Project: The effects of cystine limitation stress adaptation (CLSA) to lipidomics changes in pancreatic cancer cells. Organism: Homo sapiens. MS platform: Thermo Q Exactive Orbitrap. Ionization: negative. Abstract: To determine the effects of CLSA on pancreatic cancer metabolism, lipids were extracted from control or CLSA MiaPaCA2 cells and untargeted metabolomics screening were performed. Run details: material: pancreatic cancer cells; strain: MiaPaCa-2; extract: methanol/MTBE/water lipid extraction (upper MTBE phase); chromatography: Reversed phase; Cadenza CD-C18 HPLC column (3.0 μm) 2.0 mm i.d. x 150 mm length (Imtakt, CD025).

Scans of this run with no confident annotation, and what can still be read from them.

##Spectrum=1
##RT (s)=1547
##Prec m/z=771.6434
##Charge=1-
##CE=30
78.9594(28)[O3P-] 140.0128(100)[C2H7NO4P-] 156.8595(2) 314.3203(2) 323.2954(3) 495.8935(2)
537.6489(2) 599.8134(2) 771.6431(42)[C44H88N2O6P- (precursor)]
-> Tentative composition C44H88N2O6P-.

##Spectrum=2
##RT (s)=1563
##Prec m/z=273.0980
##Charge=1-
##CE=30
57.0344(30)[C3H5O-] 59.0137(100)[C2H3O2-] 87.0094(67)[C3H3O3-] 97.0670(16) 99.0461(7)[C5H7O2-] 113.0619(14)
115.0410(6)[C5H7O3-] 125.0982(8)[C8H13O-] 127.0410(14)[C6H7O3-] 149.0029(8) 169.0089(37) 169.0878(22)[C9H13O3-]
189.0155(7) 212.9987(15) 213.0774(89)[C10H13O5- (C2H4O2 lost)] 231.0880(7)[C10H15O6- (C2H2O lost)] 232.9846(15) 273.0980(65)[C12H17O7- (precursor)]
-> Ion formula C12H17O7-; adduct and structure open. This scan alone may not settle the call. The spectrum may be mixed.

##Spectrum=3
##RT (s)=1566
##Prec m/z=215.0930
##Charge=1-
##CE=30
57.0343(12)[C3H5O-] 59.0137(51)[C2H3O2-] 71.0139(12)[C3H3O2-] 73.0296(9)[C3H5O2-] 87.0094(13)[C3H3O3-] 97.0669(5)[C6H9O-]
111.0461(14)[C6H7O2-] 111.0826(4)[C7H11O-] 113.0618(8)[C6H9O2-] 125.0983(19)[C8H13O- (C2H2O4 lost)] 127.0777(4) 144.9930(4)
153.0927(19)[C9H13O2- (CH2O3 lost)] 153.1292(22) 157.0512(9)[C7H9O4- (C3H6O lost)] 171.1035(66)[C9H15O3- (CO2 lost)] 197.1191(27) 215.0929(100)[C10H15O5- (precursor)]
-> Tentative composition C10H15O5-. The spectrum may be mixed.

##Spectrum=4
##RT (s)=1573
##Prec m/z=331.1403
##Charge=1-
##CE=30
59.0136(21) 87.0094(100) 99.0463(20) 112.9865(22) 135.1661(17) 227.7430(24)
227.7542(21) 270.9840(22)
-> Tentative composition C15H23O8-.

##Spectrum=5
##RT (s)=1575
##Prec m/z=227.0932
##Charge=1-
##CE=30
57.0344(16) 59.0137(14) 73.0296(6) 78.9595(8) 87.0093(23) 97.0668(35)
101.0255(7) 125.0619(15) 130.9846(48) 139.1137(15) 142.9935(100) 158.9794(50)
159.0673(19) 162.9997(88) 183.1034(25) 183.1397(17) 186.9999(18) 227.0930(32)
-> Tentative composition C11H15O5-. This spectrum alone may not be enough to confirm it. Some main peaks are unassigned, so the spectrum may be mixed. The spectrum may be mixed.

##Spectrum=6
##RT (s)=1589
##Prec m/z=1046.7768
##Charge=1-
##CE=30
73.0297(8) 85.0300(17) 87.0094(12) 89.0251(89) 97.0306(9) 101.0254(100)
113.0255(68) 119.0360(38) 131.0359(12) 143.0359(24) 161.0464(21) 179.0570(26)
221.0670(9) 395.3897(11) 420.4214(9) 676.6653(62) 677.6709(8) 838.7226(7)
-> Low-mass fragments fit 89.0251 C3H5O3-, 87.0094 C3H3O3-, 85.0300 C4H5O2-, 73.0297 C3H5O2-. Often a marker: 89.0251 (lactate); isomers are possible.

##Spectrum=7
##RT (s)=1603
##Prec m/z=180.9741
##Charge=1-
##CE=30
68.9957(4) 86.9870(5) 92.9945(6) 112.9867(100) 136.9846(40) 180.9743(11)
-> Reads as inorganic or metal-containing ion.

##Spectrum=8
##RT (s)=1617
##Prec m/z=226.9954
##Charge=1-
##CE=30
57.0343(18) 59.0136(16) 87.0094(24) 97.0669(15) 115.9216(14) 130.9846(32)
139.0775(7) 139.1137(8) 142.9935(100)[C4F5- (CH2F2O2 lost)] 158.9797(27) 159.0672(6) 162.9999(82)[C4HF6- (CHFO2 lost)]
183.1036(24) 186.9997(18) 206.9887(6)[C5HF6O2- (HF lost)] 207.0065(7) 209.1187(6) 226.9958(8)[C5H2F7O2- (precursor)]
-> Tentative composition C5H2F7O2-. This spectrum alone may not be enough to confirm it. The spectrum may be mixed.
